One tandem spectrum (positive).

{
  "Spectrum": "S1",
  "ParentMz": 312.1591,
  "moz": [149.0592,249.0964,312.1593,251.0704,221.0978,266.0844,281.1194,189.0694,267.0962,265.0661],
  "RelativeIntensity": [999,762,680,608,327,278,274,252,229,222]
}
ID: Composition C19H22NO3+; not identified further. Some main peaks are unassigned, so the spectrum may be mixed. It comes off at 161 s.

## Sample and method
Sample origin: Homo sapiens
Mass spectrometer: maXis
Study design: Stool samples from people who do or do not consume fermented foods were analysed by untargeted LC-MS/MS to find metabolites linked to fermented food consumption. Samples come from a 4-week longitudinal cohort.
Sample metadata: material: feces
Project: Danone fermentation study
